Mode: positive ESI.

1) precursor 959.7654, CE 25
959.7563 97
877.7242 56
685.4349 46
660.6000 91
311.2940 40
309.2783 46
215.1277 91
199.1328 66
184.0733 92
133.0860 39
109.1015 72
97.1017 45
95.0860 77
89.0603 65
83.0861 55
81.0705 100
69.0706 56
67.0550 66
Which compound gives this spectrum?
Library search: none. No formula scored well. Small ions: 109.1015 C8H13+, 97.1017 C7H13+, 95.0860 C7H11+, 89.0603 C4H9O2+, 83.0861 C6H11+, 81.0705 C6H9+, 69.0706 C5H9+, 67.0550 C5H7+. Often a marker: 89.0603 (polyethylene glycol unit); isomers are possible.

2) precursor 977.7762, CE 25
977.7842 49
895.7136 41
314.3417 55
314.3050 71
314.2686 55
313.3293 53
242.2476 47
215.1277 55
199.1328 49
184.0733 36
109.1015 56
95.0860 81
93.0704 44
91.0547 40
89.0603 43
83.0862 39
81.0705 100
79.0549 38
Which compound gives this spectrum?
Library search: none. No formula scored well. Small ions: 109.1015 C8H13+, 95.0860 C7H11+, 93.0704 C7H9+, 91.0547 C7H7+, 89.0603 C4H9O2+, 83.0862 C6H11+, 81.0705 C6H9+, 79.0549 C6H7+. Often a marker: 91.0547 (benzyl or tropylium), 89.0603 (polyethylene glycol unit); isomers are possible.

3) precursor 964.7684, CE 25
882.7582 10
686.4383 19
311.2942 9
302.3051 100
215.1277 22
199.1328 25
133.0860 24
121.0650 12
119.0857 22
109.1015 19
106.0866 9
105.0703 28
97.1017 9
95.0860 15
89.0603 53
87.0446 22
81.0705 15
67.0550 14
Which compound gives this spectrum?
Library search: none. No formula scored well. Small ions: 109.1015 C8H13+, 106.0866 C4H12NO2+, 105.0703 C8H9+, 97.1017 C7H13+, 95.0860 C7H11+, 89.0603 C4H9O2+, 87.0446 C4H7O2+, 81.0705 C6H9+, 67.0550 C5H7+. Often a marker: 89.0603 (polyethylene glycol unit); isomers are possible.

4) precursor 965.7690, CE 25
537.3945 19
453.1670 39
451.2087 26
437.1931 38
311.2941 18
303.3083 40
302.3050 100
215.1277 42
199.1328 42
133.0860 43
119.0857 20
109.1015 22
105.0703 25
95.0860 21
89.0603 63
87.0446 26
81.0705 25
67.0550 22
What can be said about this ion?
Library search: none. No formula scored well. Small ions: 109.1015 C8H13+, 105.0703 C8H9+, 95.0860 C7H11+, 89.0603 C4H9O2+, 87.0446 C4H7O2+, 81.0705 C6H9+, 67.0550 C5H7+. Often a marker: 89.0603 (polyethylene glycol unit); isomers are possible.

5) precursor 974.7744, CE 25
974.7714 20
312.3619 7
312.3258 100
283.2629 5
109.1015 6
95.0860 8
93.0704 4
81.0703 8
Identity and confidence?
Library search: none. No formula scored well. Small ions: 109.1015 C8H13+, 95.0860 C7H11+, 81.0703 C6H9+.

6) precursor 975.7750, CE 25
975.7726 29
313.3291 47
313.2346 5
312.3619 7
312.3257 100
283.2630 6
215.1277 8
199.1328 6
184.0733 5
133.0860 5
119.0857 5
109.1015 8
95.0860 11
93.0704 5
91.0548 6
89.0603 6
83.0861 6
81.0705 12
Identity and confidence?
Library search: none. No formula scored well. Small ions: 109.1015 C8H13+, 95.0860 C7H11+, 91.0548 C7H7+, 89.0603 C4H9O2+, 83.0861 C6H11+, 81.0705 C6H9+.

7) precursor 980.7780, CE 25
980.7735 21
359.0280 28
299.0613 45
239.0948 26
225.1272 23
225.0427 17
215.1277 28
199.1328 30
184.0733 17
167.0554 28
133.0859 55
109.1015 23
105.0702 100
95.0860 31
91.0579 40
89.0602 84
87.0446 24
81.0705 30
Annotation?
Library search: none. No formula scored well. Small ions: 109.1015 C8H13+, 105.0702 C8H9+, 95.0860 C7H11+, 89.0602 C4H9O2+, 87.0446 C4H7O2+, 81.0705 C6H9+. Often a marker: 89.0602 (polyethylene glycol unit); isomers are possible.

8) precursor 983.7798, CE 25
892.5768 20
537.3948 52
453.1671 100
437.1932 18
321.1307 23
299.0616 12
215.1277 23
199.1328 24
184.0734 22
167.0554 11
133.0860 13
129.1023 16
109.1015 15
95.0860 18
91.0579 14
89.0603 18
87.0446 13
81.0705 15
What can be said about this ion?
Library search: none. No formula scored well. Small ions: 109.1015 C8H13+, 95.0860 C7H11+, 89.0603 C4H9O2+, 87.0446 C4H7O2+, 81.0705 C6H9+. Often a marker: 89.0603 (polyethylene glycol unit); isomers are possible.

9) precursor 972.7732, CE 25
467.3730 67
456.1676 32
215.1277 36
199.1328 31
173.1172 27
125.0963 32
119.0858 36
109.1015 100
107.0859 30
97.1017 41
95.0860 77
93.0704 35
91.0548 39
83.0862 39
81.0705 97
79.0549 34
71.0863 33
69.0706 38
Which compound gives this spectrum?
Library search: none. No formula scored well. Small ions: 109.1015 C8H13+, 107.0859 C8H11+, 97.1017 C7H13+, 95.0860 C7H11+, 93.0704 C7H9+, 91.0548 C7H7+, 83.0862 C6H11+, 81.0705 C6H9+, 79.0549 C6H7+, 71.0863 C5H11+, 69.0706 C5H9+. Often a marker: 91.0548 (benzyl or tropylium); isomers are possible.

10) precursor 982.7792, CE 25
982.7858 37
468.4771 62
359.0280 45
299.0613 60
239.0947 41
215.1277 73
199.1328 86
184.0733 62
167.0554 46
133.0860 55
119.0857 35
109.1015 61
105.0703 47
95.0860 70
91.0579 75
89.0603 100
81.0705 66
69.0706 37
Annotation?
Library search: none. No formula scored well. Small ions: 109.1015 C8H13+, 105.0703 C8H9+, 95.0860 C7H11+, 89.0603 C4H9O2+, 81.0705 C6H9+, 69.0706 C5H9+. Often a marker: 89.0603 (polyethylene glycol unit); isomers are possible.

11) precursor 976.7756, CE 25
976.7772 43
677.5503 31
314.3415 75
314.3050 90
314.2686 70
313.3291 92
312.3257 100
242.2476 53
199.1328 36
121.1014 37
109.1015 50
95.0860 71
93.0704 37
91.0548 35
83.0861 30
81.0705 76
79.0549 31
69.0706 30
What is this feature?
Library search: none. No formula scored well. Small ions: 109.1015 C8H13+, 95.0860 C7H11+, 93.0704 C7H9+, 91.0548 C7H7+, 83.0861 C6H11+, 81.0705 C6H9+, 79.0549 C6H7+, 69.0706 C5H9+. Often a marker: 91.0548 (benzyl or tropylium); isomers are possible.

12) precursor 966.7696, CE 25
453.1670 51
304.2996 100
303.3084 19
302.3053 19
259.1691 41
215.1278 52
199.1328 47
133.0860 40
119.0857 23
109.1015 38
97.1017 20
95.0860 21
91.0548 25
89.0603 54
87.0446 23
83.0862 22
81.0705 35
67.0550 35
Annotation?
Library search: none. No formula scored well. Small ions: 109.1015 C8H13+, 97.1017 C7H13+, 95.0860 C7H11+, 91.0548 C7H7+, 89.0603 C4H9O2+, 87.0446 C4H7O2+, 83.0862 C6H11+, 81.0705 C6H9+, 67.0550 C5H7+. Often a marker: 91.0548 (benzyl or tropylium), 89.0603 (polyethylene glycol unit); isomers are possible.

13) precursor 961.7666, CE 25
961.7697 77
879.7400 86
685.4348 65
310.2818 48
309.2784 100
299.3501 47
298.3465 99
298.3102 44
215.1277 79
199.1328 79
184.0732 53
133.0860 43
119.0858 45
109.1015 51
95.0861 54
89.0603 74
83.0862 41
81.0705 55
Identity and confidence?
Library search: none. No formula scored well. Small ions: 109.1015 C8H13+, 95.0861 C7H11+, 89.0603 C4H9O2+, 83.0862 C6H11+, 81.0705 C6H9+. Often a marker: 89.0603 (polyethylene glycol unit); isomers are possible.

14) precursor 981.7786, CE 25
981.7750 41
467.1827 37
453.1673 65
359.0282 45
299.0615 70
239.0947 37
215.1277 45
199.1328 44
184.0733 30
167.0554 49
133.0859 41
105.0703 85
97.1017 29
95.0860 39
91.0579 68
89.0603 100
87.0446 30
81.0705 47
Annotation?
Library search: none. No formula scored well. Small ions: 105.0703 C8H9+, 97.1017 C7H13+, 95.0860 C7H11+, 89.0603 C4H9O2+, 87.0446 C4H7O2+, 81.0705 C6H9+. Often a marker: 89.0603 (polyethylene glycol unit); isomers are possible.

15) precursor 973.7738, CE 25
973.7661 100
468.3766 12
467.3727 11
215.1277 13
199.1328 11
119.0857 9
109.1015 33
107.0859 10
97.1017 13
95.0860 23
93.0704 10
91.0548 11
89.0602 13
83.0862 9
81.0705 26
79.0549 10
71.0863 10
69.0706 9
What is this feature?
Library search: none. No formula scored well. Small ions: 109.1015 C8H13+, 107.0859 C8H11+, 97.1017 C7H13+, 95.0860 C7H11+, 93.0704 C7H9+, 91.0548 C7H7+, 89.0602 C4H9O2+, 83.0862 C6H11+, 81.0705 C6H9+, 79.0549 C6H7+, 71.0863 C5H11+, 69.0706 C5H9+. Often a marker: 91.0548 (benzyl or tropylium), 89.0602 (polyethylene glycol unit); isomers are possible.

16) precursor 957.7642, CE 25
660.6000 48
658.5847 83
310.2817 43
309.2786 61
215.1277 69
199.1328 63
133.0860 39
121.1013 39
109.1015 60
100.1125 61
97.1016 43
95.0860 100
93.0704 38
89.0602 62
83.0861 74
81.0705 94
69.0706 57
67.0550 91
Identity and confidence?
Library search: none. No formula scored well. Small ions: 109.1015 C8H13+, 100.1125 C6H14N+, 97.1016 C7H13+, 95.0860 C7H11+, 93.0704 C7H9+, 89.0602 C4H9O2+, 83.0861 C6H11+, 81.0705 C6H9+, 69.0706 C5H9+, 67.0550 C5H7+. Often a marker: 89.0602 (polyethylene glycol unit); isomers are possible.

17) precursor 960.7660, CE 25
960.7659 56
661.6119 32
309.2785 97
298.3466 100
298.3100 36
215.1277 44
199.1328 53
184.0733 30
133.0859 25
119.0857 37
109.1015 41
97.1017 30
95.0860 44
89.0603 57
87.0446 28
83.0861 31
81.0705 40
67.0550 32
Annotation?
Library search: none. No formula scored well. Small ions: 109.1015 C8H13+, 97.1017 C7H13+, 95.0860 C7H11+, 89.0603 C4H9O2+, 87.0446 C4H7O2+, 83.0861 C6H11+, 81.0705 C6H9+, 67.0550 C5H7+. Often a marker: 89.0603 (polyethylene glycol unit); isomers are possible.

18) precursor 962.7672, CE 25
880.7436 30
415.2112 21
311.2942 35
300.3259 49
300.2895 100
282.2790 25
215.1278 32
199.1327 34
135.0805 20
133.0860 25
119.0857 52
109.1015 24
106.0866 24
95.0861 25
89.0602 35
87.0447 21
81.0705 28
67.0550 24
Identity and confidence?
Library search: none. No formula scored well. Small ions: 109.1015 C8H13+, 106.0866 C4H12NO2+, 95.0861 C7H11+, 89.0602 C4H9O2+, 87.0447 C4H7O2+, 81.0705 C6H9+, 67.0550 C5H7+. Often a marker: 89.0602 (polyethylene glycol unit); isomers are possible.

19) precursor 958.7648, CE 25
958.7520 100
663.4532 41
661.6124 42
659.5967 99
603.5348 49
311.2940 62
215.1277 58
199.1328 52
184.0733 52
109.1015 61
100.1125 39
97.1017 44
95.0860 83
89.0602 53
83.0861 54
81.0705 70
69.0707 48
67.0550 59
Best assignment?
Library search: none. No formula scored well. Small ions: 109.1015 C8H13+, 100.1125 C6H14N+, 97.1017 C7H13+, 95.0860 C7H11+, 89.0602 C4H9O2+, 83.0861 C6H11+, 81.0705 C6H9+, 69.0707 C5H9+, 67.0550 C5H7+. Often a marker: 89.0602 (polyethylene glycol unit); isomers are possible.

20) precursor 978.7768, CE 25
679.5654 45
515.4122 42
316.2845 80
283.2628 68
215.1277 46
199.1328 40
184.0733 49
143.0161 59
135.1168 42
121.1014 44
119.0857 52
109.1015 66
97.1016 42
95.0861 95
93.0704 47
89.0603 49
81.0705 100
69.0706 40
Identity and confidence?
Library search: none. No formula scored well. Small ions: 109.1015 C8H13+, 97.1016 C7H13+, 95.0861 C7H11+, 93.0704 C7H9+, 89.0603 C4H9O2+, 81.0705 C6H9+, 69.0706 C5H9+. Often a marker: 89.0603 (polyethylene glycol unit); isomers are possible.

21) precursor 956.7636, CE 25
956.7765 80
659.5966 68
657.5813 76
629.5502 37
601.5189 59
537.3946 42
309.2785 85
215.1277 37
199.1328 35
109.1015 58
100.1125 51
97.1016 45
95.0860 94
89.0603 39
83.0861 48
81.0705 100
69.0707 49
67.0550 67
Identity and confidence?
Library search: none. No formula scored well. Small ions: 109.1015 C8H13+, 100.1125 C6H14N+, 97.1016 C7H13+, 95.0860 C7H11+, 89.0603 C4H9O2+, 83.0861 C6H11+, 81.0705 C6H9+, 69.0707 C5H9+, 67.0550 C5H7+. Often a marker: 89.0603 (polyethylene glycol unit); isomers are possible.

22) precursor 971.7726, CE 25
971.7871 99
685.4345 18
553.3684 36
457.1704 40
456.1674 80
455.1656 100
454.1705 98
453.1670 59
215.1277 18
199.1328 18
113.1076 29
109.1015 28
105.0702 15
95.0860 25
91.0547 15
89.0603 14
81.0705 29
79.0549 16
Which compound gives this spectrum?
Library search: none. No formula scored well. Small ions: 109.1015 C8H13+, 105.0702 C8H9+, 95.0860 C7H11+, 91.0547 C7H7+, 89.0603 C4H9O2+, 81.0705 C6H9+, 79.0549 C6H7+. Often a marker: 91.0547 (benzyl or tropylium); isomers are possible.

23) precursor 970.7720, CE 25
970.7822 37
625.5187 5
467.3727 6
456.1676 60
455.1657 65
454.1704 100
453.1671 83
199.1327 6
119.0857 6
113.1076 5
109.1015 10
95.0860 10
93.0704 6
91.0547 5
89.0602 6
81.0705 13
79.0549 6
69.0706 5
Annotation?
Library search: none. No formula scored well. Small ions: 109.1015 C8H13+, 95.0860 C7H11+, 93.0704 C7H9+, 91.0547 C7H7+, 89.0602 C4H9O2+, 81.0705 C6H9+, 79.0549 C6H7+.

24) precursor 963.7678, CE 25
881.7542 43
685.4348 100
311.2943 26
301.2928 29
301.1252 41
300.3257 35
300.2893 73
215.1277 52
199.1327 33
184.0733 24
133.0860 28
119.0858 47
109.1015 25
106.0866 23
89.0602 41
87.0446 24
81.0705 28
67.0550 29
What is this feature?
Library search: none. No formula scored well. Small ions: 109.1015 C8H13+, 106.0866 C4H12NO2+, 89.0602 C4H9O2+, 87.0446 C4H7O2+, 81.0705 C6H9+, 67.0550 C5H7+. Often a marker: 89.0602 (polyethylene glycol unit); isomers are possible.

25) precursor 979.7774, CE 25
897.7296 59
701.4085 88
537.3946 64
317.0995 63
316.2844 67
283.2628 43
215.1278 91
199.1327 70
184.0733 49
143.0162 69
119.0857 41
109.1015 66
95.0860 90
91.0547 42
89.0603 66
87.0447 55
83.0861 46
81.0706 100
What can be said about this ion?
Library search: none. No formula scored well. Small ions: 109.1015 C8H13+, 95.0860 C7H11+, 91.0547 C7H7+, 89.0603 C4H9O2+, 87.0447 C4H7O2+, 83.0861 C6H11+, 81.0706 C6H9+. Often a marker: 91.0547 (benzyl or tropylium), 89.0603 (polyethylene glycol unit); isomers are possible.

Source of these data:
Organism: Mus musculus
Instrument: Thermo Q Exactive Plus Orbitrap
Treatment: 50 nm polystyrene nanoplastic
Material: liver
Time: 12 weeks
Dose: 100 mg/kg body weight weekly
Run details: sample source: Liver; chromatography: None (Direct infusion)
Dataset: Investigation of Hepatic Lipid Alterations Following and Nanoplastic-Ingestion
